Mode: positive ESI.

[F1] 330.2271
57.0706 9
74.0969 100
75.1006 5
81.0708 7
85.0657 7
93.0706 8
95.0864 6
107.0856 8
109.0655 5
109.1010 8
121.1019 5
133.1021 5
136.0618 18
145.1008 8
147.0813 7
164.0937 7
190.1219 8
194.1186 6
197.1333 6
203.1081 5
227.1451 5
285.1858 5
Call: Ion formula probably C17H32NO5+. Estimated probability 0.79. Observed at 3.4 min.
Peak formulas, by exact mass: m/z 57.0706 C4H9+; m/z 81.0708 C6H9+; m/z 85.0657 C5H9O+; m/z 93.0706 C7H9+; m/z 95.0864 C7H11+; m/z 107.0856 C8H11+; m/z 109.0655 C7H9O+; m/z 109.1010 C8H13+; m/z 147.0813 C10H11O+ loss of C7H21NO4; m/z 197.1333 C15H17+ loss of C2H15NO5

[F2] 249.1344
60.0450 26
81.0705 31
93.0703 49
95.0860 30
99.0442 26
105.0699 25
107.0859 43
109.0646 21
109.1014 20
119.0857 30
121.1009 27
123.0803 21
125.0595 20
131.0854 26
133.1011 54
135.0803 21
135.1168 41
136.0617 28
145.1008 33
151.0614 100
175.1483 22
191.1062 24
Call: Formula candidates: C12H17N4O2+, score 0.52. Assuming C12H17N4O2+: fragment formulas: 151.0614 C6H7N4O+, 135.0803 C9H11O+, 125.0595 C7H9O2+, 123.0803 C8H11O+, 119.0857 C9H11+, 109.1014 C8H13+, 109.0646 C7H9O+, 107.0859 C8H11+, 105.0699 C8H9+, 99.0442 C5H7O2+, 95.0860 C7H11+, 93.0703 C7H9+, 81.0705 C6H9+, 60.0450 C2H6NO+. Observed at 3.4 min.

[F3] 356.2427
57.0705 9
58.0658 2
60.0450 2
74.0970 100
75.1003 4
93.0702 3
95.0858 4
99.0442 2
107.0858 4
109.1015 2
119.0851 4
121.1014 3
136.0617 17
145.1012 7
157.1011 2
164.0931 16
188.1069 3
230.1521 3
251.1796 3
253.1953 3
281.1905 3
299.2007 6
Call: Composition C19H34NO5+; not identified further. A better scan would help confirm this. Estimated probability 0.94. Observed at 3.4 min.
Peak formulas, by exact mass: m/z 57.0705 C4H9+

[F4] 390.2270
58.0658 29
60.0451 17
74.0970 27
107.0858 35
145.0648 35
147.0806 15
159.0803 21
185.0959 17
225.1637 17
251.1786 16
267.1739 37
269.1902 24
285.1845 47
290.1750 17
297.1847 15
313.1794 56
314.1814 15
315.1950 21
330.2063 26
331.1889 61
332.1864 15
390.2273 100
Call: Ion formula probably C22H32NO5+. Estimated probability 0.67. Observed at 3.4 min.
Peak formulas, by exact mass: m/z 58.0658 C3H8N+; m/z 60.0451 C2H6NO+; m/z 74.0970 C4H12N+; m/z 107.0858 C8H11+; m/z 145.0648 C10H9O+; m/z 147.0806 C10H11O+; m/z 159.0803 C11H11O+; m/z 185.0959 C13H13O+; m/z 225.1637 C17H21+ loss of C5H11NO5; m/z 267.1739 C19H23O+ loss of C3H9NO4; m/z 269.1902 C19H25O+ loss of C3H7NO4; m/z 285.1845 C19H25O2+ loss of C3H7NO3; m/z 290.1750 C17H24NO3+ loss of C5H8O2; m/z 297.1847 C20H25O2+ loss of C2H7NO3; m/z 313.1794 C20H25O3+ loss of C2H7NO2; m/z 315.1950 C20H27O3+ loss of C2H5NO2; m/z 330.2063 C20H28NO3+ loss of C2H4O2; m/z 332.1864 C19H26NO4+ loss of C3H6O; m/z 390.2273 C22H32NO5+ precursor

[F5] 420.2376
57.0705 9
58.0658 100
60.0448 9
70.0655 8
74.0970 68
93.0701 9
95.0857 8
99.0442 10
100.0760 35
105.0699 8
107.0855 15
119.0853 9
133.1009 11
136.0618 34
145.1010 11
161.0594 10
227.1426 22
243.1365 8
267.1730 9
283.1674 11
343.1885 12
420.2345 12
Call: Ion formula probably C23H34NO6+. A better scan would help confirm this. Estimated probability 0.81. Observed at 3.4 min.
Chance of each structure for C23H30O6 [M+NH4]+: C=C1CC23CC1(OC(C)=O)CCC2C12CCC(C)C(C)(C(=O)O1)C2C3C(=O)OC, p=13%; COc1cc(C2OCC3(COC(C)=O)C(C)C=C(C)C2C3C)ccc1OC(C)=O, p=9%; CC(=O)OC1CCC2(C)C(=CC(=O)C3C4CC(OC(C)=O)C(=O)C4(C)CCC32)C1, p=6%; not listed, p=72%
Peak formulas, by exact mass: m/z 57.0705 C4H9+; m/z 58.0658 C3H8N+; m/z 60.0448 C2H6NO+; m/z 70.0655 C4H8N+; m/z 74.0970 C4H12N+; m/z 93.0701 C7H9+; m/z 95.0857 C7H11+; m/z 99.0442 C5H7O2+; m/z 100.0760 C5H10NO+; m/z 105.0699 C8H9+; m/z 107.0855 C8H11+; m/z 119.0853 C9H11+; m/z 161.0594 C10H9O2+; m/z 227.1426 C16H19O+ loss of C7H15NO5; m/z 420.2345 C23H34NO6+ precursor

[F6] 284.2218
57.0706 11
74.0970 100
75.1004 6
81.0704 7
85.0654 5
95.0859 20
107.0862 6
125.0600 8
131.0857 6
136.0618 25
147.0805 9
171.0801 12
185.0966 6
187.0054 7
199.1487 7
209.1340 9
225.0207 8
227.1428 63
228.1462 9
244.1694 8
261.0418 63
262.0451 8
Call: Ion formula probably C16H30NO3+. Some main peaks are unassigned, so the spectrum may be mixed. Observed at 3.4 min.

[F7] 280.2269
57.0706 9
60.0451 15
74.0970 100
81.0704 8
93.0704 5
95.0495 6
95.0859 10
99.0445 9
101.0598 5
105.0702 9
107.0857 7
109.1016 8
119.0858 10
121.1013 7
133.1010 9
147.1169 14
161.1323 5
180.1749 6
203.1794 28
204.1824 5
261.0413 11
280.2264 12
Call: Ion formula probably C17H30NO2+. A better scan would help confirm this. Estimated probability 0.90. Observed at 3.4 min.
Chance of each structure for C17H26O2 [M+NH4]+: caryophyllenyl acetate, C=C1CCC(OC(C)=O)C(C)=CCC2C1CC2(C)C, p=16%; not listed, p=84%
Peak formulas, by exact mass: m/z 57.0706 C4H9+; m/z 60.0451 C2H6NO+; m/z 74.0970 C4H12N+; m/z 81.0704 C6H9+ loss of C11H21NO2; m/z 93.0704 C7H9+ loss of C10H21NO2; m/z 95.0495 C6H7O+ loss of C11H23NO; m/z 95.0859 C7H11+ loss of C10H19NO2; m/z 99.0445 C5H7O2+ loss of C12H23N; m/z 101.0598 C5H9O2+ loss of C12H21N; m/z 105.0702 C8H9+ loss of C9H21NO2; m/z 107.0857 C8H11+ loss of C9H19NO2; m/z 109.1016 C8H13+ loss of C9H17NO2; m/z 119.0858 C9H11+ loss of C8H19NO2; m/z 161.1323 C12H17+ loss of C5H13NO2; m/z 180.1749 C12H22N+ loss of C5H8O2; m/z 203.1794 C15H23+ loss of C2H7NO2; m/z 280.2264 C17H30NO2+ precursor

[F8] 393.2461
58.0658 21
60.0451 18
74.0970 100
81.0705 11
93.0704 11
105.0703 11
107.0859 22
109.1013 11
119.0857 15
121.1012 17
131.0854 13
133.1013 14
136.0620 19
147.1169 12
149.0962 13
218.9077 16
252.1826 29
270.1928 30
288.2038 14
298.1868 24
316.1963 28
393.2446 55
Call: Ion formula probably C22H34NO5+. What was isolated is the M+1 isotope of that ion. Estimated probability 0.80. Observed at 3.4 min.

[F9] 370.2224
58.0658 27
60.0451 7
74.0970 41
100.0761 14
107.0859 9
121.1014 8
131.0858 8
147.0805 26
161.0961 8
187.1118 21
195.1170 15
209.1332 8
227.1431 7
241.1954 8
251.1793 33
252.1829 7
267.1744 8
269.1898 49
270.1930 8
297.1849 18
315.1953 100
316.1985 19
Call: Ion formula probably C19H32NO6+. A better scan would help confirm this. Some main peaks are unassigned, so the spectrum may be mixed. Observed at 3.4 min.

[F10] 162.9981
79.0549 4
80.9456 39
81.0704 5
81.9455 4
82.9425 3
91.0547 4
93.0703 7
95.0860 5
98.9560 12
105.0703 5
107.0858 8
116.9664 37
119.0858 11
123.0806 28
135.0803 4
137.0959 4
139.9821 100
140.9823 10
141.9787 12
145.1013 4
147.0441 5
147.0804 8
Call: Likely inorganic or metal-containing ion. Estimated probability 0.80. Observed at 3.4 min.

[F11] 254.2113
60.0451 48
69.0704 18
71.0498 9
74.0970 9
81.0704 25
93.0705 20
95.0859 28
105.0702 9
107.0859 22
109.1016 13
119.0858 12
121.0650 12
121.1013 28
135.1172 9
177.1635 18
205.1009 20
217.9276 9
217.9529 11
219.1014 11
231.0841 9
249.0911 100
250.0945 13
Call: Ion formula probably C15H28NO2+. Estimated probability 0.89. Observed at 3.5 min.
Peak formulas, by exact mass: m/z 69.0704 C5H9+ loss of C10H19NO2; m/z 71.0498 C4H7O+ loss of C11H21NO; m/z 81.0704 C6H9+ loss of C9H19NO2; m/z 93.0705 C7H9+ loss of C8H19NO2; m/z 95.0859 C7H11+ loss of C8H17NO2; m/z 105.0702 C8H9+ loss of C7H19NO2; m/z 107.0859 C8H11+ loss of C7H17NO2; m/z 109.1016 C8H13+ loss of C7H15NO2; m/z 119.0858 C9H11+ loss of C6H17NO2; m/z 121.0650 C8H9O+ loss of C7H19NO; m/z 177.1635 C13H21+ loss of C2H7NO2

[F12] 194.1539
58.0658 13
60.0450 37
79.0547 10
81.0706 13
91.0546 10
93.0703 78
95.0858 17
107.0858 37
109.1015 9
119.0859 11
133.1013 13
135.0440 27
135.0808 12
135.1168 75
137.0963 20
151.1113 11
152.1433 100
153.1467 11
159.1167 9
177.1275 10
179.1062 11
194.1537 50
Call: Likely formula C12H19NO ([M+H]+, ion C12H20NO+). Estimated probability 0.78. Observed at 3.5 min.
Peak formulas, by exact mass: m/z 58.0658 C3H8N+ loss of C9H12O; m/z 60.0450 C2H6NO+ loss of C10H14; m/z 79.0547 C6H7+ loss of C6H13NO; m/z 81.0706 C6H9+ loss of C6H11NO; m/z 91.0546 C7H7+ loss of C5H13NO; m/z 93.0703 C7H9+ loss of C5H11NO; m/z 95.0858 C7H11+ loss of C5H9NO; m/z 107.0858 C8H11+ loss of C4H9NO; m/z 109.1015 C8H13+ loss of C4H7NO; m/z 119.0859 C9H11+ loss of C3H9NO; m/z 135.0808 C9H11O+ loss of C3H9N; m/z 137.0963 C9H13O+ loss of C3H7N; m/z 151.1113 C10H15O+ loss of C2H5N; m/z 152.1433 C10H18N+ loss of C2H2O; m/z 177.1275 C12H17O+ loss of NH3; m/z 194.1537 C12H20NO+ precursor

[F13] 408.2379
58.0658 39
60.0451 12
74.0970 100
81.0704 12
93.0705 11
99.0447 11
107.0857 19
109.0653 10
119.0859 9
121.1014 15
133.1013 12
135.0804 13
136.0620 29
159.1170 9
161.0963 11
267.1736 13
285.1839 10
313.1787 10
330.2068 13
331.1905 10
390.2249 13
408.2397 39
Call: Ion formula probably C22H34NO6+. Estimated probability 0.79. Observed at 3.5 min.
Peak formulas, by exact mass: m/z 58.0658 C3H8N+; m/z 60.0451 C2H6NO+; m/z 74.0970 C4H12N+; m/z 81.0704 C6H9+; m/z 93.0705 C7H9+; m/z 99.0447 C5H7O2+; m/z 107.0857 C8H11+; m/z 109.0653 C7H9O+; m/z 119.0859 C9H11+; m/z 135.0804 C9H11O+; m/z 161.0963 C11H13O+; m/z 330.2068 C20H28NO3+ loss of C2H6O3; m/z 331.1905 C20H27O4+ loss of C2H7NO2; m/z 408.2397 C22H34NO6+ precursor

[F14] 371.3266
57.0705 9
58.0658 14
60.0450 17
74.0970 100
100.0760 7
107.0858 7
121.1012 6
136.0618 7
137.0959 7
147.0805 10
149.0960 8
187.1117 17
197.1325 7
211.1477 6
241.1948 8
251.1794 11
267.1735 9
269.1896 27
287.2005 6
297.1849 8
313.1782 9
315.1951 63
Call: Fragments with one fitting formula: 149.0960 C10H13O+, 137.0959 C9H13O+, 107.0858 C8H11+, 100.0760 C5H10NO+, 74.0970 C4H12N+. Observed at 3.5 min.

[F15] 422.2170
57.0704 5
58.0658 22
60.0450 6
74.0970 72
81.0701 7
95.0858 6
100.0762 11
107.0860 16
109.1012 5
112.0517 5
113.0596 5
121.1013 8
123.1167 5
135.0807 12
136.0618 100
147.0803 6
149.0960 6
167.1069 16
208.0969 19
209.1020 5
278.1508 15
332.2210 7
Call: Ion formula probably C22H32NO7+. Estimated probability 0.65. Observed at 3.6 min.
Peak formulas, by exact mass: m/z 57.0704 C4H9+; m/z 58.0658 C3H8N+; m/z 60.0450 C2H6NO+; m/z 74.0970 C4H12N+; m/z 81.0701 C6H9+; m/z 95.0858 C7H11+; m/z 100.0762 C5H10NO+; m/z 107.0860 C8H11+; m/z 109.1012 C8H13+; m/z 113.0596 C6H9O2+; m/z 135.0807 C9H11O+; m/z 147.0803 C10H11O+; m/z 149.0960 C10H13O+; m/z 167.1069 C10H15O2+; m/z 208.0969 C11H14NO3+; m/z 278.1508 C16H22O4+•

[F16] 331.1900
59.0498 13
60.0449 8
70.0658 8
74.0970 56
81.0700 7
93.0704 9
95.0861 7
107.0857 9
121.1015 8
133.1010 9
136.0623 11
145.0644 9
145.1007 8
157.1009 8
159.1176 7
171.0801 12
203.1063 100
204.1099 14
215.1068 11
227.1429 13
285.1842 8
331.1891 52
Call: Likely 15-Hydroxy-7-oxodehydroabietic acid, CC(C)(O)c1ccc2c(c1)C(=O)CC1C(C)(C(=O)O)CCCC21C (C20H26O4, [M+H]+). Estimated probability 0.75. Observed at 3.6 min.
Chance of each structure for C20H26O4 [M+H]+: 15-Hydroxy-7-oxodehydroabietic acid, CC(C)(O)c1ccc2c(c1)C(=O)CC1C(C)(C(=O)O)CCCC21C, p=75%; not listed, p=25%
Peak formulas, by exact mass: m/z 59.0498 C3H7O+; m/z 81.0700 C6H9+; m/z 93.0704 C7H9+; m/z 95.0861 C7H11+; m/z 107.0857 C8H11+; m/z 145.0644 C10H9O+ loss of C10H18O3; m/z 171.0801 C12H11O+ loss of C8H16O3; m/z 203.1063 C13H15O2+ loss of C7H12O2; m/z 215.1068 C14H15O2+ loss of C6H12O2; m/z 227.1429 C16H19O+ loss of C4H8O3; m/z 331.1891 C20H27O4+ precursor

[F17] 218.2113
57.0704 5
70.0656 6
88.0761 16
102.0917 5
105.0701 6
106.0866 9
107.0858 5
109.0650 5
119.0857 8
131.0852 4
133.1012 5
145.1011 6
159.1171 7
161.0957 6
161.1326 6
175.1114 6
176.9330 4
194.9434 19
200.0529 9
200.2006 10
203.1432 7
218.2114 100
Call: Ion formula probably C12H28NO2+. Observed at 3.6 min.

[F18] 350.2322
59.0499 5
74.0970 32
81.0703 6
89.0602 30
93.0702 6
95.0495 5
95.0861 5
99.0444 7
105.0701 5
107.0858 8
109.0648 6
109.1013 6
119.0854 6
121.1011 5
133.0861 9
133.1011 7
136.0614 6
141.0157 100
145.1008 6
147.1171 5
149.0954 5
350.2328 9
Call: Composition C20H32NO4+; not identified further. Some main peaks are unassigned, so the spectrum may be mixed. Observed at 3.6 min.

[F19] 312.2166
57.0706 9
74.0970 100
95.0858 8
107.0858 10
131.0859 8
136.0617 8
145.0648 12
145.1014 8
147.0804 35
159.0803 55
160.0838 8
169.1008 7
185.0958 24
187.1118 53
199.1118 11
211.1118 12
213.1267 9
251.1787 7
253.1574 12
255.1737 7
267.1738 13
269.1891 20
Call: Ion formula probably C17H30NO4+. Estimated probability 0.77. Observed at 3.6 min.
Peak formulas, by exact mass: m/z 57.0706 C4H9+; m/z 95.0858 C7H11+; m/z 107.0858 C8H11+; m/z 145.0648 C10H9O+ loss of C7H21NO3; m/z 147.0804 C10H11O+ loss of C7H19NO3; m/z 159.0803 C11H11O+ loss of C6H19NO3; m/z 169.1008 C13H13+ loss of C4H17NO4; m/z 199.1118 C14H15O+ loss of C3H15NO3; m/z 213.1267 C15H17O+ loss of C2H13NO3

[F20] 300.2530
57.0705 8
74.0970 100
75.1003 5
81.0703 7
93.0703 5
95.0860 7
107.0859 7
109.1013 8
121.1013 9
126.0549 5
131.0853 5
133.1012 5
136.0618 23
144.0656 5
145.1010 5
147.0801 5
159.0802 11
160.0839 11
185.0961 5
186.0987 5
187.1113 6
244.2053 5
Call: Likely formula C17H33NO3 ([M+H]+, ion C17H34NO3+). Estimated probability 0.81. Observed at 3.6 min.
Peak formulas, by exact mass: m/z 57.0705 C4H9+; m/z 74.0970 C4H12N+; m/z 81.0703 C6H9+; m/z 93.0703 C7H9+; m/z 95.0860 C7H11+; m/z 107.0859 C8H11+ loss of C9H23NO3; m/z 109.1013 C8H13+ loss of C9H21NO3; m/z 126.0549 C6H8NO2+ loss of C11H26O; m/z 144.0656 C6H10NO3+ loss of C11H24; m/z 147.0801 C10H11O+ loss of C7H23NO2

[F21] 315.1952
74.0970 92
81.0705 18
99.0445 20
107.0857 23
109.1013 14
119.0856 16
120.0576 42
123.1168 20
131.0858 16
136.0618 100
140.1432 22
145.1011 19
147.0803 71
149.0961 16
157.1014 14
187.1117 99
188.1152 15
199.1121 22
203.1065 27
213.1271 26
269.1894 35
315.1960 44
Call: Ion formula probably C20H27O3+. May be an in-source fragment. Estimated probability 0.83. Observed at 3.6 min.
Peak formulas, by exact mass: m/z 81.0705 C6H9+; m/z 99.0445 C5H7O2+; m/z 107.0857 C8H11+; m/z 109.1013 C8H13+; m/z 119.0856 C9H11+ loss of C11H16O3; m/z 120.0576 C8H8O+•; m/z 147.0803 C10H11O+ loss of C10H16O2; m/z 149.0961 C10H13O+ loss of C10H14O2; m/z 187.1117 C13H15O+ loss of C7H12O2; m/z 199.1121 C14H15O+ loss of C6H12O2; m/z 203.1065 C13H15O2+ loss of C7H12O; m/z 213.1271 C15H17O+ loss of C5H10O2; m/z 269.1894 C19H25O+ loss of CH2O2; m/z 315.1960 C20H27O3+ precursor

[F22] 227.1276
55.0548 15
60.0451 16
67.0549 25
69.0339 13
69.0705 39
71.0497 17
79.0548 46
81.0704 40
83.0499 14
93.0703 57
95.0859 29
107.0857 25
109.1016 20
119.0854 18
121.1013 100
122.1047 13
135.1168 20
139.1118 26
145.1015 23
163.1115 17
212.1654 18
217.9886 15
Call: Likely formula C12H18O4 ([M+H]+, ion C12H19O4+). Estimated probability 0.85. Observed at 3.6 min.
Peak formulas, by exact mass: m/z 55.0548 C4H7+ loss of C8H12O4; m/z 67.0549 C5H7+ loss of C7H12O4; m/z 69.0339 C4H5O+ loss of C8H14O3; m/z 69.0705 C5H9+ loss of C7H10O4; m/z 71.0497 C4H7O+ loss of C8H12O3; m/z 79.0548 C6H7+ loss of C6H12O4; m/z 81.0704 C6H9+ loss of C6H10O4; m/z 83.0499 C5H7O+ loss of C7H12O3; m/z 93.0703 C7H9+ loss of C5H10O4; m/z 95.0859 C7H11+ loss of C5H8O4; m/z 107.0857 C8H11+ loss of C4H8O4; m/z 109.1016 C8H13+ loss of C4H6O4; m/z 119.0854 C9H11+ loss of C3H8O4; m/z 139.1118 C9H15O+ loss of C3H4O3; m/z 163.1115 C11H15O+ loss of CH2O2 + H2O

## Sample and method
Source given for the study: environmental samples
Instrument: Q Exactive HF
Preparation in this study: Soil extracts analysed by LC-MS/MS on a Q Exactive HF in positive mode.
Setting: forest
Method: positive mode LC-MS/MS, Q Exactive HF
Material: forest soil
Dataset: Tuebingen Forest Soil Meta-Metabolome
MassIVE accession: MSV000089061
